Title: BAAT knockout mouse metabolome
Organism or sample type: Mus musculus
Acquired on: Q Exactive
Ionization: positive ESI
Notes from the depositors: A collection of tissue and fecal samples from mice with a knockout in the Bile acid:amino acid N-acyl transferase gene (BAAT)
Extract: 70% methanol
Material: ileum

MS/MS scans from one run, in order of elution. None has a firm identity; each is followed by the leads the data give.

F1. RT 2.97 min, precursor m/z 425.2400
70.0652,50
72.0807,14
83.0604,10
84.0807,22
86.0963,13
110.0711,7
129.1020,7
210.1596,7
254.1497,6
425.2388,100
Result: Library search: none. No formula scored well. Fragments with one fitting formula: 129.1020 C6H13N2O+, 110.0711 C5H8N3+, 86.0963 C5H12N+, 84.0807 C5H10N+, 83.0604 C4H7N2+, 72.0807 C4H10N+, 70.0652 C4H8N+. Commonly read as 86.0963 (leucine or isoleucine immonium), 84.0807 (lysine or pipecolate immonium), 70.0652 (proline immonium), though other structures fit.

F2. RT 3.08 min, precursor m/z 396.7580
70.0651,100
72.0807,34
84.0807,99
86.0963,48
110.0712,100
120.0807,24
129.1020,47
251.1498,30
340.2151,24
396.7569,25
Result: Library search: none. No formula scored well. Fragments with one fitting formula: 129.1020 C6H13N2O+, 120.0807 C8H10N+, 110.0712 C5H8N3+, 86.0963 C5H12N+, 84.0807 C5H10N+, 72.0807 C4H10N+, 70.0651 C4H8N+. Commonly read as 120.0807 (phenylalanine immonium), 110.0712 (histidine immonium), 86.0963 (leucine or isoleucine immonium), though other structures fit.

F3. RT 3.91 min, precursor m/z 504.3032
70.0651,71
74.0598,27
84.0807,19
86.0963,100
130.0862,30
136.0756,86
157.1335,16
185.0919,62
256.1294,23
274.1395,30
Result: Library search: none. No formula scored well. Fragments with one fitting formula: 157.1335 C8H17N2O+, 136.0756 C8H10NO+, 130.0862 C6H12NO2+, 86.0963 C5H12N+, 84.0807 C5H10N+, 74.0598 C3H8NO+, 70.0651 C4H8N+. Commonly read as 136.0756 (tyrosine immonium), 86.0963 (leucine or isoleucine immonium), 84.0807 (lysine or pipecolate immonium), though other structures fit.

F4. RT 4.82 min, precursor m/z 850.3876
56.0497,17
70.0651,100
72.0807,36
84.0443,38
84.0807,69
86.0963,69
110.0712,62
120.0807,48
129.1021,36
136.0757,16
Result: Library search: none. No formula scored well. Fragments with one fitting formula: 136.0757 C8H10NO+, 129.1021 C6H13N2O+, 120.0807 C8H10N+, 110.0712 C5H8N3+, 86.0963 C5H12N+, 84.0807 C5H10N+, 84.0443 C4H6NO+, 72.0807 C4H10N+, 70.0651 C4H8N+, 56.0497 C3H6N+. Commonly read as 136.0757 (tyrosine immonium), 120.0807 (phenylalanine immonium), 110.0712 (histidine immonium), though other structures fit.

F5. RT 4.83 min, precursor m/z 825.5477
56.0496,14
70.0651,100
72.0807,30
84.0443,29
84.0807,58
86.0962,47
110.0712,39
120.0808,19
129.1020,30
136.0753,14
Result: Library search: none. No formula scored well. Fragments with one fitting formula: 136.0753 C8H10NO+, 129.1020 C6H13N2O+, 120.0808 C8H10N+, 110.0712 C5H8N3+, 86.0962 C5H12N+, 84.0807 C5H10N+, 84.0443 C4H6NO+, 72.0807 C4H10N+, 70.0651 C4H8N+, 56.0496 C3H6N+. Commonly read as 120.0808 (phenylalanine immonium), 110.0712 (histidine immonium), 86.0962 (leucine or isoleucine immonium), though other structures fit.

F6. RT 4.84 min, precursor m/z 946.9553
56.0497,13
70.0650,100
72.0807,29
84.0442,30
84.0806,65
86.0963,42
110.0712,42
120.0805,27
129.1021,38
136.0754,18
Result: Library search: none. No formula scored well. Fragments with one fitting formula: 136.0754 C8H10NO+, 129.1021 C6H13N2O+, 120.0805 C8H10N+, 110.0712 C5H8N3+, 86.0963 C5H12N+, 84.0806 C5H10N+, 84.0442 C4H6NO+, 72.0807 C4H10N+, 70.0650 C4H8N+, 56.0497 C3H6N+. Commonly read as 136.0754 (tyrosine immonium), 120.0805 (phenylalanine immonium), 110.0712 (histidine immonium), though other structures fit.

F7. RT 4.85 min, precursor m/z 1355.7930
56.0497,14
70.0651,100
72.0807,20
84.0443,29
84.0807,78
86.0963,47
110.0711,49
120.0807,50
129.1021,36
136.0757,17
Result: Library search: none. No formula scored well. Fragments with one fitting formula: 136.0757 C8H10NO+, 129.1021 C6H13N2O+, 120.0807 C8H10N+, 110.0711 C5H8N3+, 86.0963 C5H12N+, 84.0807 C5H10N+, 84.0443 C4H6NO+, 72.0807 C4H10N+, 70.0651 C4H8N+, 56.0497 C3H6N+. Commonly read as 136.0757 (tyrosine immonium), 120.0807 (phenylalanine immonium), 110.0711 (histidine immonium), though other structures fit.

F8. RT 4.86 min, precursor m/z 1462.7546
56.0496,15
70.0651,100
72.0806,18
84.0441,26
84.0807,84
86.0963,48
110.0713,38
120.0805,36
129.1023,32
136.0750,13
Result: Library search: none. No formula scored well. Fragments with one fitting formula: 129.1023 C6H13N2O+, 120.0805 C8H10N+, 110.0713 C5H8N3+, 86.0963 C5H12N+, 84.0807 C5H10N+, 84.0441 C4H6NO+, 72.0806 C4H10N+, 70.0651 C4H8N+, 56.0496 C3H6N+. Commonly read as 120.0805 (phenylalanine immonium), 110.0713 (histidine immonium), 86.0963 (leucine or isoleucine immonium), though other structures fit.

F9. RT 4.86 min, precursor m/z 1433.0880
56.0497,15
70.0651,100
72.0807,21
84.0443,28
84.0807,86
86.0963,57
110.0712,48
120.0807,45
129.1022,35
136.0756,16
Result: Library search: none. No formula scored well. Fragments with one fitting formula: 136.0756 C8H10NO+, 129.1022 C6H13N2O+, 120.0807 C8H10N+, 110.0712 C5H8N3+, 86.0963 C5H12N+, 84.0807 C5H10N+, 84.0443 C4H6NO+, 72.0807 C4H10N+, 70.0651 C4H8N+, 56.0497 C3H6N+. Commonly read as 136.0756 (tyrosine immonium), 120.0807 (phenylalanine immonium), 110.0712 (histidine immonium), though other structures fit.

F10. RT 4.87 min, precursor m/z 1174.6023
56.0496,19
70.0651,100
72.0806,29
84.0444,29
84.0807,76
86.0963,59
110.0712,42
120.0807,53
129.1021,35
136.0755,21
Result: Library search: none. No formula scored well. Fragments with one fitting formula: 136.0755 C8H10NO+, 129.1021 C6H13N2O+, 120.0807 C8H10N+, 110.0712 C5H8N3+, 86.0963 C5H12N+, 84.0807 C5H10N+, 84.0444 C4H6NO+, 72.0806 C4H10N+, 70.0651 C4H8N+, 56.0496 C3H6N+. Commonly read as 136.0755 (tyrosine immonium), 120.0807 (phenylalanine immonium), 110.0712 (histidine immonium), though other structures fit.

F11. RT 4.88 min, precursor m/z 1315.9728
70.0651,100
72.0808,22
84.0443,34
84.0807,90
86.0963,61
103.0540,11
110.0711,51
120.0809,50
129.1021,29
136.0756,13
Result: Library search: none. No formula scored well. Fragments with one fitting formula: 136.0756 C8H10NO+, 129.1021 C6H13N2O+, 120.0809 C8H10N+, 110.0711 C5H8N3+, 103.0540 C8H7+, 86.0963 C5H12N+, 84.0807 C5H10N+, 84.0443 C4H6NO+, 72.0808 C4H10N+, 70.0651 C4H8N+. Commonly read as 120.0809 (phenylalanine immonium), 110.0711 (histidine immonium), 86.0963 (leucine or isoleucine immonium), though other structures fit.

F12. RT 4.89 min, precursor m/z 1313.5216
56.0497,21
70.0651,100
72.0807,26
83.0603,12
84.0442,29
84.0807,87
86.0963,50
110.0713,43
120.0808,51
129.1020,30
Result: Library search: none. No formula scored well. Fragments with one fitting formula: 129.1020 C6H13N2O+, 120.0808 C8H10N+, 110.0713 C5H8N3+, 86.0963 C5H12N+, 84.0807 C5H10N+, 84.0442 C4H6NO+, 83.0603 C4H7N2+, 72.0807 C4H10N+, 70.0651 C4H8N+, 56.0497 C3H6N+. Commonly read as 120.0808 (phenylalanine immonium), 110.0713 (histidine immonium), 86.0963 (leucine or isoleucine immonium), though other structures fit.

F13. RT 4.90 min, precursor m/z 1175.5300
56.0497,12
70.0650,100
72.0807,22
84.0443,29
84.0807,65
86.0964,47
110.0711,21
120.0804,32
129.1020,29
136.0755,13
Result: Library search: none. No formula scored well. Fragments with one fitting formula: 136.0755 C8H10NO+, 129.1020 C6H13N2O+, 120.0804 C8H10N+, 110.0711 C5H8N3+, 86.0964 C5H12N+, 84.0807 C5H10N+, 84.0443 C4H6NO+, 72.0807 C4H10N+, 70.0650 C4H8N+, 56.0497 C3H6N+. Commonly read as 120.0804 (phenylalanine immonium), 110.0711 (histidine immonium), 86.0964 (leucine or isoleucine immonium), though other structures fit.

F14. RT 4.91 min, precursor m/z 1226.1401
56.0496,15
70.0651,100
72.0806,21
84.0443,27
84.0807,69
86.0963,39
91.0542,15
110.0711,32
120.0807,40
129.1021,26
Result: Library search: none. No formula scored well. Fragments with one fitting formula: 129.1021 C6H13N2O+, 120.0807 C8H10N+, 110.0711 C5H8N3+, 91.0542 C7H7+, 86.0963 C5H12N+, 84.0807 C5H10N+, 84.0443 C4H6NO+, 72.0806 C4H10N+, 70.0651 C4H8N+, 56.0496 C3H6N+. Commonly read as 120.0807 (phenylalanine immonium), 110.0711 (histidine immonium), 91.0542 (benzyl or tropylium), though other structures fit.

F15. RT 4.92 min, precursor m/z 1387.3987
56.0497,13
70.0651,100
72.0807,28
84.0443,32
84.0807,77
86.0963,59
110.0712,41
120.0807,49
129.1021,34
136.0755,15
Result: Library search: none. No formula scored well. Fragments with one fitting formula: 136.0755 C8H10NO+, 129.1021 C6H13N2O+, 120.0807 C8H10N+, 110.0712 C5H8N3+, 86.0963 C5H12N+, 84.0807 C5H10N+, 84.0443 C4H6NO+, 72.0807 C4H10N+, 70.0651 C4H8N+, 56.0497 C3H6N+. Commonly read as 120.0807 (phenylalanine immonium), 110.0712 (histidine immonium), 86.0963 (leucine or isoleucine immonium), though other structures fit.

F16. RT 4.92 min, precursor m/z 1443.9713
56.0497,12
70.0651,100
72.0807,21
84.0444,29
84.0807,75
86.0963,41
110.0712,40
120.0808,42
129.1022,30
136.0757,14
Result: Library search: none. No formula scored well. Fragments with one fitting formula: 136.0757 C8H10NO+, 129.1022 C6H13N2O+, 120.0808 C8H10N+, 110.0712 C5H8N3+, 86.0963 C5H12N+, 84.0807 C5H10N+, 84.0444 C4H6NO+, 72.0807 C4H10N+, 70.0651 C4H8N+, 56.0497 C3H6N+. Commonly read as 120.0808 (phenylalanine immonium), 110.0712 (histidine immonium), 86.0963 (leucine or isoleucine immonium), though other structures fit.

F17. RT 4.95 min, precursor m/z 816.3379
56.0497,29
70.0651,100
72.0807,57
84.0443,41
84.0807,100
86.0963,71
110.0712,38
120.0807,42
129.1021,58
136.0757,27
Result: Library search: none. No formula scored well. Fragments with one fitting formula: 136.0757 C8H10NO+, 129.1021 C6H13N2O+, 120.0807 C8H10N+, 110.0712 C5H8N3+, 86.0963 C5H12N+, 84.0807 C5H10N+, 84.0443 C4H6NO+, 72.0807 C4H10N+, 70.0651 C4H8N+, 56.0497 C3H6N+. Commonly read as 136.0757 (tyrosine immonium), 120.0807 (phenylalanine immonium), 110.0712 (histidine immonium), though other structures fit.

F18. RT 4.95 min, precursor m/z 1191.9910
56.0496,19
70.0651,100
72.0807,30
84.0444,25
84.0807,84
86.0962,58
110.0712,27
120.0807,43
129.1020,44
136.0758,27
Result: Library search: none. No formula scored well. Fragments with one fitting formula: 136.0758 C8H10NO+, 129.1020 C6H13N2O+, 120.0807 C8H10N+, 110.0712 C5H8N3+, 86.0962 C5H12N+, 84.0807 C5H10N+, 84.0444 C4H6NO+, 72.0807 C4H10N+, 70.0651 C4H8N+, 56.0496 C3H6N+. Commonly read as 136.0758 (tyrosine immonium), 120.0807 (phenylalanine immonium), 110.0712 (histidine immonium), though other structures fit.

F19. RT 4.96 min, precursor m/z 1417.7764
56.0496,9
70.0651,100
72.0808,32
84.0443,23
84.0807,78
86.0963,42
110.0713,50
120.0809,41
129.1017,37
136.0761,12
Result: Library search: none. No formula scored well. Fragments with one fitting formula: 136.0761 C8H10NO+, 129.1017 C6H13N2O+, 120.0809 C8H10N+, 110.0713 C5H8N3+, 86.0963 C5H12N+, 84.0807 C5H10N+, 84.0443 C4H6NO+, 72.0808 C4H10N+, 70.0651 C4H8N+, 56.0496 C3H6N+. Commonly read as 120.0809 (phenylalanine immonium), 110.0713 (histidine immonium), 86.0963 (leucine or isoleucine immonium), though other structures fit.

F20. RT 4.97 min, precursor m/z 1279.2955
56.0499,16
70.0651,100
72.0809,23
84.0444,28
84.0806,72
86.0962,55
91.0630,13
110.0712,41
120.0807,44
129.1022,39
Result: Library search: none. No formula scored well. Fragments with one fitting formula: 129.1022 C6H13N2O+, 120.0807 C8H10N+, 110.0712 C5H8N3+, 86.0962 C5H12N+, 84.0806 C5H10N+, 84.0444 C4H6NO+, 72.0809 C4H10N+, 70.0651 C4H8N+, 56.0499 C3H6N+. Commonly read as 120.0807 (phenylalanine immonium), 110.0712 (histidine immonium), 86.0962 (leucine or isoleucine immonium), though other structures fit.

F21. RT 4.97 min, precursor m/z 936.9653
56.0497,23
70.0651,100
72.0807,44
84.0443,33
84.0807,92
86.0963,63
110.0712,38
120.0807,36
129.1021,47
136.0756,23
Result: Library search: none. No formula scored well. Fragments with one fitting formula: 136.0756 C8H10NO+, 129.1021 C6H13N2O+, 120.0807 C8H10N+, 110.0712 C5H8N3+, 86.0963 C5H12N+, 84.0807 C5H10N+, 84.0443 C4H6NO+, 72.0807 C4H10N+, 70.0651 C4H8N+, 56.0497 C3H6N+. Commonly read as 136.0756 (tyrosine immonium), 120.0807 (phenylalanine immonium), 110.0712 (histidine immonium), though other structures fit.

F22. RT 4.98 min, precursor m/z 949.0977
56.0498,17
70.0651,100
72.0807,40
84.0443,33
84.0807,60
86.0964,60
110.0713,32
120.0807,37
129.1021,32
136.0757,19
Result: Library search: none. No formula scored well. Fragments with one fitting formula: 136.0757 C8H10NO+, 129.1021 C6H13N2O+, 120.0807 C8H10N+, 110.0713 C5H8N3+, 86.0964 C5H12N+, 84.0807 C5H10N+, 84.0443 C4H6NO+, 72.0807 C4H10N+, 70.0651 C4H8N+, 56.0498 C3H6N+. Commonly read as 136.0757 (tyrosine immonium), 120.0807 (phenylalanine immonium), 110.0713 (histidine immonium), though other structures fit.

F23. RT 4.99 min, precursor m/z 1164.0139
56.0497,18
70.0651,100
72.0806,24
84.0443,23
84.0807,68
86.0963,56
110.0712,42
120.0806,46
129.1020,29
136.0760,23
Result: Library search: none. No formula scored well. Fragments with one fitting formula: 136.0760 C8H10NO+, 129.1020 C6H13N2O+, 120.0806 C8H10N+, 110.0712 C5H8N3+, 86.0963 C5H12N+, 84.0807 C5H10N+, 84.0443 C4H6NO+, 72.0806 C4H10N+, 70.0651 C4H8N+, 56.0497 C3H6N+. Commonly read as 136.0760 (tyrosine immonium), 120.0806 (phenylalanine immonium), 110.0712 (histidine immonium), though other structures fit.

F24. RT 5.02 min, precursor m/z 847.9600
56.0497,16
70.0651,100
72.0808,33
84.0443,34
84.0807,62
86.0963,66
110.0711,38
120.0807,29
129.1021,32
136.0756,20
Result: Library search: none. No formula scored well. Fragments with one fitting formula: 136.0756 C8H10NO+, 129.1021 C6H13N2O+, 120.0807 C8H10N+, 110.0711 C5H8N3+, 86.0963 C5H12N+, 84.0807 C5H10N+, 84.0443 C4H6NO+, 72.0808 C4H10N+, 70.0651 C4H8N+, 56.0497 C3H6N+. Commonly read as 136.0756 (tyrosine immonium), 120.0807 (phenylalanine immonium), 110.0711 (histidine immonium), though other structures fit.

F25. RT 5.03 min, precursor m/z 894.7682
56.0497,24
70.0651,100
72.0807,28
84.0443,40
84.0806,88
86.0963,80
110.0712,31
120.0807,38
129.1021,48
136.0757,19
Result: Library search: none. No formula scored well. Fragments with one fitting formula: 136.0757 C8H10NO+, 129.1021 C6H13N2O+, 120.0807 C8H10N+, 110.0712 C5H8N3+, 86.0963 C5H12N+, 84.0806 C5H10N+, 84.0443 C4H6NO+, 72.0807 C4H10N+, 70.0651 C4H8N+, 56.0497 C3H6N+. Commonly read as 136.0757 (tyrosine immonium), 120.0807 (phenylalanine immonium), 110.0712 (histidine immonium), though other structures fit.

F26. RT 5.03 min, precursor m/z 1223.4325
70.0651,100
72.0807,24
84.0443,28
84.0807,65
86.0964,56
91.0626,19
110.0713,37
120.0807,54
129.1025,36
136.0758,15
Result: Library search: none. No formula scored well. Fragments with one fitting formula: 136.0758 C8H10NO+, 129.1025 C6H13N2O+, 120.0807 C8H10N+, 110.0713 C5H8N3+, 86.0964 C5H12N+, 84.0807 C5H10N+, 84.0443 C4H6NO+, 72.0807 C4H10N+, 70.0651 C4H8N+. Commonly read as 136.0758 (tyrosine immonium), 120.0807 (phenylalanine immonium), 110.0713 (histidine immonium), though other structures fit.

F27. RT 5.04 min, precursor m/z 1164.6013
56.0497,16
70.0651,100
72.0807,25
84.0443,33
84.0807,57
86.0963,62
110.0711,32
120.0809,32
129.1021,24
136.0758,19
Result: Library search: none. No formula scored well. Fragments with one fitting formula: 136.0758 C8H10NO+, 129.1021 C6H13N2O+, 120.0809 C8H10N+, 110.0711 C5H8N3+, 86.0963 C5H12N+, 84.0807 C5H10N+, 84.0443 C4H6NO+, 72.0807 C4H10N+, 70.0651 C4H8N+, 56.0497 C3H6N+. Commonly read as 136.0758 (tyrosine immonium), 120.0809 (phenylalanine immonium), 110.0711 (histidine immonium), though other structures fit.

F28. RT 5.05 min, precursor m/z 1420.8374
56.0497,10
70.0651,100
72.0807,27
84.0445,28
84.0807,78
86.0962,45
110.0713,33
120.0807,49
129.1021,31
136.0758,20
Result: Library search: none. No formula scored well. Fragments with one fitting formula: 136.0758 C8H10NO+, 129.1021 C6H13N2O+, 120.0807 C8H10N+, 110.0713 C5H8N3+, 86.0962 C5H12N+, 84.0807 C5H10N+, 84.0445 C4H6NO+, 72.0807 C4H10N+, 70.0651 C4H8N+, 56.0497 C3H6N+. Commonly read as 136.0758 (tyrosine immonium), 120.0807 (phenylalanine immonium), 110.0713 (histidine immonium), though other structures fit.

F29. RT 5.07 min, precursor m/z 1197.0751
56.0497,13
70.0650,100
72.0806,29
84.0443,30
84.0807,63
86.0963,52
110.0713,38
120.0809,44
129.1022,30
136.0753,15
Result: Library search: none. No formula scored well. Fragments with one fitting formula: 136.0753 C8H10NO+, 129.1022 C6H13N2O+, 120.0809 C8H10N+, 110.0713 C5H8N3+, 86.0963 C5H12N+, 84.0807 C5H10N+, 84.0443 C4H6NO+, 72.0806 C4H10N+, 70.0650 C4H8N+, 56.0497 C3H6N+. Commonly read as 120.0809 (phenylalanine immonium), 110.0713 (histidine immonium), 86.0963 (leucine or isoleucine immonium), though other structures fit.

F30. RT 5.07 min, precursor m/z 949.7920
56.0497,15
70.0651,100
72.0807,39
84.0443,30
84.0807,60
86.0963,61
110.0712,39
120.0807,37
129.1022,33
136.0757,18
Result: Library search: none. No formula scored well. Fragments with one fitting formula: 136.0757 C8H10NO+, 129.1022 C6H13N2O+, 120.0807 C8H10N+, 110.0712 C5H8N3+, 86.0963 C5H12N+, 84.0807 C5H10N+, 84.0443 C4H6NO+, 72.0807 C4H10N+, 70.0651 C4H8N+, 56.0497 C3H6N+. Commonly read as 136.0757 (tyrosine immonium), 120.0807 (phenylalanine immonium), 110.0712 (histidine immonium), though other structures fit.

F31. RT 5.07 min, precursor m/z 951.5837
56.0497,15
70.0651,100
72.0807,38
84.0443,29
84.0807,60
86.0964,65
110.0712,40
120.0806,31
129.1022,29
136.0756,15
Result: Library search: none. No formula scored well. Fragments with one fitting formula: 136.0756 C8H10NO+, 129.1022 C6H13N2O+, 120.0806 C8H10N+, 110.0712 C5H8N3+, 86.0964 C5H12N+, 84.0807 C5H10N+, 84.0443 C4H6NO+, 72.0807 C4H10N+, 70.0651 C4H8N+, 56.0497 C3H6N+. Commonly read as 136.0756 (tyrosine immonium), 120.0806 (phenylalanine immonium), 110.0712 (histidine immonium), though other structures fit.

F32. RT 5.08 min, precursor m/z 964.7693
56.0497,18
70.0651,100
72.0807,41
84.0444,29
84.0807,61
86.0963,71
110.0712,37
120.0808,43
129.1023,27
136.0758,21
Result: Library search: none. No formula scored well. Fragments with one fitting formula: 136.0758 C8H10NO+, 129.1023 C6H13N2O+, 120.0808 C8H10N+, 110.0712 C5H8N3+, 86.0963 C5H12N+, 84.0807 C5H10N+, 84.0444 C4H6NO+, 72.0807 C4H10N+, 70.0651 C4H8N+, 56.0497 C3H6N+. Commonly read as 136.0758 (tyrosine immonium), 120.0808 (phenylalanine immonium), 110.0712 (histidine immonium), though other structures fit.

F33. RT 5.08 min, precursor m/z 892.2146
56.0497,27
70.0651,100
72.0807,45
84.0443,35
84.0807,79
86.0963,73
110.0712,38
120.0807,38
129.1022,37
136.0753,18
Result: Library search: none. No formula scored well. Fragments with one fitting formula: 136.0753 C8H10NO+, 129.1022 C6H13N2O+, 120.0807 C8H10N+, 110.0712 C5H8N3+, 86.0963 C5H12N+, 84.0807 C5H10N+, 84.0443 C4H6NO+, 72.0807 C4H10N+, 70.0651 C4H8N+, 56.0497 C3H6N+. Commonly read as 136.0753 (tyrosine immonium), 120.0807 (phenylalanine immonium), 110.0712 (histidine immonium), though other structures fit.

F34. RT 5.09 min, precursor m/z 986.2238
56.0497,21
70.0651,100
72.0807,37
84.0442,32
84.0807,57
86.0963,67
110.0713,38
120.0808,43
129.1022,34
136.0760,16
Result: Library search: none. No formula scored well. Fragments with one fitting formula: 136.0760 C8H10NO+, 129.1022 C6H13N2O+, 120.0808 C8H10N+, 110.0713 C5H8N3+, 86.0963 C5H12N+, 84.0807 C5H10N+, 84.0442 C4H6NO+, 72.0807 C4H10N+, 70.0651 C4H8N+, 56.0497 C3H6N+. Commonly read as 136.0760 (tyrosine immonium), 120.0808 (phenylalanine immonium), 110.0713 (histidine immonium), though other structures fit.
